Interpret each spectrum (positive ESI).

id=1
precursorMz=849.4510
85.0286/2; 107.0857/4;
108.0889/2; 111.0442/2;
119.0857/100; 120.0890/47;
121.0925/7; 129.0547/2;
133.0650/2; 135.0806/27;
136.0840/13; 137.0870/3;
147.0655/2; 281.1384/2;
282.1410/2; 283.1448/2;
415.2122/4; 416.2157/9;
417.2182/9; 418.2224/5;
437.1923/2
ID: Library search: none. No formula scored well. Low-mass fragments fit 135.0806 C9H11O+, 119.0857 C9H11+. RT = 269 s

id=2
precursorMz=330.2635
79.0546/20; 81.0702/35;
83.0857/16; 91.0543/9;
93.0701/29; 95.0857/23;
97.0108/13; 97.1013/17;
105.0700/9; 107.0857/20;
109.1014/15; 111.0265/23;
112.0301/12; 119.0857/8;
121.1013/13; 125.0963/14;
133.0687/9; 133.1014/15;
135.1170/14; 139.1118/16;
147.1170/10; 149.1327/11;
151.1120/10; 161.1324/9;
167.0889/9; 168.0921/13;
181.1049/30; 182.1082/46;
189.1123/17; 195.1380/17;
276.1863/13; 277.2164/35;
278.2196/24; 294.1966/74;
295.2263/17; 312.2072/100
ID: Likely formula C18H32O4 ([M+NH4]+, ion C18H36NO4+). RT = 272 s

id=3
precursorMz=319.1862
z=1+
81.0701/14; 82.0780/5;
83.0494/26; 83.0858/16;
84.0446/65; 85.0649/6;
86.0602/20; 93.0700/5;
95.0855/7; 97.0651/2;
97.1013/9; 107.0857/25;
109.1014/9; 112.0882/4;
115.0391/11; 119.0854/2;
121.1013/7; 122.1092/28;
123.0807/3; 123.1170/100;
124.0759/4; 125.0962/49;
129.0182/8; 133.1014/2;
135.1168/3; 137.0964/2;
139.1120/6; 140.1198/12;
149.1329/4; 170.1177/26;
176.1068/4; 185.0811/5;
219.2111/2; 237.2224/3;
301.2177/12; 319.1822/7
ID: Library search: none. Ranked ion formulas (unconfirmed): C14H27N2O6+ 0.54. If right, neutral C14H26N2O6, [M+H]+. If C14H27N2O6+: main product ions: 185.0811 C9H13O4+, 176.1068 C11H14NO+, 170.1177 C9H16NO2+, 149.1329 C11H17+, 139.1120 C9H15O+, 129.0182 C5H5O4+, 125.0962 C8H13O+, 124.0759 C7H10NO+, 123.1170 C9H15+, 121.1013 C9H13+, 115.0391 C5H7O3+, 109.1014 C8H13+, 107.0857 C8H11+, 97.1013 C7H13+, 95.0855 C7H11+, 93.0700 C7H9+, 86.0602 C4H8NO+, 85.0649 C5H9O+, 84.0446 C4H6NO+, 83.0858 C6H11+, 83.0494 C5H7O+, 81.0701 C6H9+. RT = 273 s

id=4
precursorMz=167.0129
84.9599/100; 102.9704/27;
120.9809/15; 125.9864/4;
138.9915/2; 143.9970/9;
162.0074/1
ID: Reads as inorganic or metal-containing ion. RT = 278 s

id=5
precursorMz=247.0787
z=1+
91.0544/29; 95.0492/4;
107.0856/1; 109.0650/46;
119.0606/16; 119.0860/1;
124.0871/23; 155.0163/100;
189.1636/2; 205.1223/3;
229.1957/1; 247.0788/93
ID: Likely 1-methyl-4-(4-methylphenyl)sulfonylbenzene, Cc1ccc(S(=O)(=O)c2ccc(C)cc2)cc1 (C14H14O2S, [M+H]+). RT = 271 s.
Peaks: 91.0544 = C7H7+ from *c1ccc(C)cc1 | 95.0492 = C6H7O+ | 109.0650 = C7H9O+ | 155.0163 = C7H7O2S+ from *S(=O)(=O)c1ccc(C)cc1 | 247.0788 = precursor
Possible structures for C14H14O2S [M+H]+ (probability): 1-methyl-4-(4-methylphenyl)sulfonylbenzene, Cc1ccc(S(=O)(=O)c2ccc(C)cc2)cc1, p=0.73 | something else, p=0.27

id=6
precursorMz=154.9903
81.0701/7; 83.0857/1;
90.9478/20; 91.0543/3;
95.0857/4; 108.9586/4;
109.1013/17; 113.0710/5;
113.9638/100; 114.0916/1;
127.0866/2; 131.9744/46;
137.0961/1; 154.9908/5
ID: Likely iron adduct ion: FeC4H7N2O+. RT = 282 s

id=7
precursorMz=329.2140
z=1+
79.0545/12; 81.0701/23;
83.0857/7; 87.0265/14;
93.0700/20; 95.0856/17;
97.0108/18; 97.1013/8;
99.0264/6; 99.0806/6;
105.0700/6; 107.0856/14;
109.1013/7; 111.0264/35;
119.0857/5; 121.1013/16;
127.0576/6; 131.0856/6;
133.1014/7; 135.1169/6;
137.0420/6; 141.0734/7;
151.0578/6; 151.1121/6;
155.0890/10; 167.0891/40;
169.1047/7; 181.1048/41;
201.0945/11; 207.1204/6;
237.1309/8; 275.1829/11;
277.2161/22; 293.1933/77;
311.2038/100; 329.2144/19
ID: Tentative composition C18H33O3S+. RT = 270 s.
Peaks: 79.0545 = C6H7+ | 81.0701 = C6H9+ | 83.0857 = C6H11+ | 87.0265 = C4H7S+ | 93.0700 = C7H9+ | 95.0856 = C7H11+ | 97.0108 = C5H5S+ | 97.1013 = C7H13+ | 99.0264 = C5H7S+ | 99.0806 = C6H11O+ | 105.0700 = C8H9+ | 107.0856 = C8H11+ | 109.1013 = C8H13+ | 111.0264 = C6H7S+ | 119.0857 = C9H11+ | 121.1013 = C9H13+ | 127.0576 = C7H11S+ | 131.0856 = C10H11+ | 133.1014 = C10H13+ | 135.1169 = C10H15+ | 137.0420 = C8H9S+ | 141.0734 = C8H13S+ | 151.0578 = C9H11S+ | 151.1121 = C10H15O+ | 155.0890 = C9H15S+ | 167.0891 = C10H15S+ | 169.1047 = C10H17S+ | 181.1048 = C11H17S+ | 201.0945 = C10H17O2S+ | 275.1829 = C18H27S+ (3 H2O lost) | 277.2161 = C18H29O2+ (H4OS lost) | 293.1933 = C18H29OS+ (2 H2O lost) | 311.2038 = C18H31O2S+ (H2O lost) | 329.2144 = precursor

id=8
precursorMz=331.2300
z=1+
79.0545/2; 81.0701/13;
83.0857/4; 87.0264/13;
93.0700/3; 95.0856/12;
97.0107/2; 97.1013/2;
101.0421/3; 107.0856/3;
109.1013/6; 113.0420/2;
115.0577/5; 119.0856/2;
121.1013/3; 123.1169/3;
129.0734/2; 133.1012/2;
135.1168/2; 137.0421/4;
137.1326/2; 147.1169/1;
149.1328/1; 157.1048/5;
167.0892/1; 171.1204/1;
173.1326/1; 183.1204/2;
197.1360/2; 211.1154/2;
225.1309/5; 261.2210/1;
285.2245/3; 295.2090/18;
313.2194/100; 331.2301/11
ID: Likely formula C18H34O3S ([M+H]+, ion C18H35O3S+). RT = 274 s.
Peaks: 81.0701 = C6H9+ | 87.0264 = C4H7S+ | 95.0856 = C7H11+ | 109.1013 = C8H13+ | 115.0577 = C6H11S+ | 157.1048 = C9H17S+ | 295.2090 = C18H31OS+ (2 H2O lost) | 313.2194 = C18H33O2S+ (H2O lost) | 331.2301 = precursor
Possible structures for C18H34O3S [M+H]+ (probability): O=C(O)CCCCCCCC1CCC(CCCCCCO)S1 (in silico), p=0.07 | 8-[3-[(2R)-2-hydroxyoctyl]thiiran-2-yl]octanoic acid, CCCCCCC(O)CC1SC1CCCCCCCC(=O)O, p=0.04 | something else, p=0.89

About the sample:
Source: Homo sapiens
MS platform: Q Exactive
Study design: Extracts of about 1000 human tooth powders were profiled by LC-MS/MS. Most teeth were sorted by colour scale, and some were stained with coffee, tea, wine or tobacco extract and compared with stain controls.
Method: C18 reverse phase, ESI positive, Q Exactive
Material: tooth powder
Clinical group: no disease reported
Extract: methanol-water (1:1)
Title: phase2 1000 teeth
MassIVE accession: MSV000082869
